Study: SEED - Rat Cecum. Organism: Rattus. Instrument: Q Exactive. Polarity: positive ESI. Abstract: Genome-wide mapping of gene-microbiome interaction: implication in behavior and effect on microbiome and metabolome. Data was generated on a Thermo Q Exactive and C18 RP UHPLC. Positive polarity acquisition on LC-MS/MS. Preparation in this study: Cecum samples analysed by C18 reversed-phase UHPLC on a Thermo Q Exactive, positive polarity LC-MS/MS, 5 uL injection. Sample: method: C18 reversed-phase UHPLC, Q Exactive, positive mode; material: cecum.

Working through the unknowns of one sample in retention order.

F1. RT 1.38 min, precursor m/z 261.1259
main peaks [>10%]: m/z 84.0807 [C5H10N+ (C6H11NO3S lost)] 86.0961 [C5H12N+ (C6H9NO3S lost)] 88.0214 [C3H6NS+ (C8H15NO3 lost)] 243.1163 [C11H19N2O2S+ (H2O lost)] 261.1260 [precursor]
other peaks [<10%]: m/z 99.0544 [C4H7N2O+ (C7H14O2S lost)] 114.8865 256.0124
Assignment: Ion C11H21N2O3S+, likely [M+H]+ of C11H20N2O3S; structure open. (p = 0.76).
Structure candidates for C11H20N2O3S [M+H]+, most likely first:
CC1(C)CN(C(=O)C2CSCN2)CC(CO)O1: 9%
COC(=O)C(CC(C)C)NC(=O)C1CSCN1: 3%
none of these: 88%

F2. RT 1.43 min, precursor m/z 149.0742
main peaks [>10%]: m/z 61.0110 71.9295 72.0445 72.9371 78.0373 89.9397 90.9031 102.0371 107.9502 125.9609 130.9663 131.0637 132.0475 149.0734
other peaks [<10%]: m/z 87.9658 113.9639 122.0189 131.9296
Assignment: Best ion formula, uncertain: C5H13N2OS+. This spectrum alone may not be enough to confirm it.

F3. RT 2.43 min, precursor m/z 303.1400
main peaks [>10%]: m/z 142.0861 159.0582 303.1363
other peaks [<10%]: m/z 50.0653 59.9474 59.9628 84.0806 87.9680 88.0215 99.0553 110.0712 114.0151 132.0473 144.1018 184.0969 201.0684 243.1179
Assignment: Small ions: 110.0712 C5H8N3+, 99.0553 C4H7N2O+, 84.0806 C5H10N+.

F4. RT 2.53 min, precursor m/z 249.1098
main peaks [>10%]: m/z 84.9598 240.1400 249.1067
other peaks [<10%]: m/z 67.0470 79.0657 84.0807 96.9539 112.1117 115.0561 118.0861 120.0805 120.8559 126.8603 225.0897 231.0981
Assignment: Small ions: 120.0805 C8H10N+, 118.0861 C5H12NO2+, 112.1117 C7H14N+, 84.0807 C5H10N+.

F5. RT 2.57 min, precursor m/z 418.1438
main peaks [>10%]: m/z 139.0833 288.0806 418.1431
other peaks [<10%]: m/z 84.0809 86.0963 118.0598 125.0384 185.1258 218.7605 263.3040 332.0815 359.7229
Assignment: Small ions: 86.0963 C5H12N+, 84.0809 C5H10N+.

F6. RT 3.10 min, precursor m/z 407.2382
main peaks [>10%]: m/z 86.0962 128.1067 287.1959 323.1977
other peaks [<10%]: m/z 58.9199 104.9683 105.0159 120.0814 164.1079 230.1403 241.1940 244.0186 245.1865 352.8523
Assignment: Small ions: 128.1067 C7H14NO+, 86.0962 C5H12N+. Tentative formulas, best first: C18H35N2O8+ (52% of fragment height).

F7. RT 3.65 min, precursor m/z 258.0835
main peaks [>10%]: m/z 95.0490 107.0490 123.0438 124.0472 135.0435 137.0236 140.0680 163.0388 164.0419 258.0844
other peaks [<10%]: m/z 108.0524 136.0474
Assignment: Likely Dihydrodaidzein, O=C1c2ccc(O)cc2OCC1c1ccc(O)cc1 (C15H12O4, [M+H]+). What was isolated is the M+1 isotope of that ion. (p = 0.71)

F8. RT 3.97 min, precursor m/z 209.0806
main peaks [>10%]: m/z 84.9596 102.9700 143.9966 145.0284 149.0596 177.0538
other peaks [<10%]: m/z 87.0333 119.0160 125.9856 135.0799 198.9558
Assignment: Composition C11H13O4+; not identified further. A better scan would help confirm this. Much of the strong signal is not assigned to this ion.

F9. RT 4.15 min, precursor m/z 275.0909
main peaks [>10%]: m/z 107.0493 [C7H7O+ (C8H8O4 lost)] 121.0645 [C8H9O+ (C7H6O4 lost)] 149.0596 [C9H9O2+ (C6H6O3 lost)] 153.0546 [C8H9O3+ (C7H6O2 lost)]
other peaks [<10%]: m/z 70.9709 82.0863 95.9716 133.1015 163.0395 [C9H7O3+ (C6H8O2 lost)] 181.0499 [C9H9O4+ (C6H6O lost)] 191.0704 [C11H11O3+ (C4H4O2 lost)] 257.0824 275.0916 [precursor]
Assignment: Tentatively 5'-Hydroxy-O-desmethylangolensin, CC(C(=O)c1cc(O)c(O)cc1O)c1ccc(O)cc1 or a related isomer (C15H14O5, [M+H]+). (p = 0.51).
Structure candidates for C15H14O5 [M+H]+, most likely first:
6'-Hydroxy-O-desmethylangolensin, CC(C(=O)c1c(O)cc(O)cc1O)c1ccc(O)cc1: 27%
3'-Hydroxy-O-desmethylangolensin, CC(C(=O)c1ccc(O)c(O)c1O)c1ccc(O)cc1: 17%
5'-Hydroxy-O-desmethylangolensin, CC(C(=O)c1cc(O)c(O)cc1O)c1ccc(O)cc1: 14%
2,5-dihydroxy-4-[1-(4-hydroxyphenyl)ethyl]benzoic acid, CC(c1ccc(O)cc1)c1cc(O)c(C(=O)O)cc1O: 4%
none of these: 38%

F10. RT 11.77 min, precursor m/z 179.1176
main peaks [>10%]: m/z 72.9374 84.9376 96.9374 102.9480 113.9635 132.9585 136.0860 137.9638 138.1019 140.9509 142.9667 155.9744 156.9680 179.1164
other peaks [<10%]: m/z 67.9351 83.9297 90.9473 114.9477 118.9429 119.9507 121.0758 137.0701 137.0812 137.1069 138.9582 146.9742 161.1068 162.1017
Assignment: Small ions: 161.1068 C10H13N2+, 138.1019 C7H12N3+, 137.1069 C8H13N2+, 121.0758 C7H9N2+.
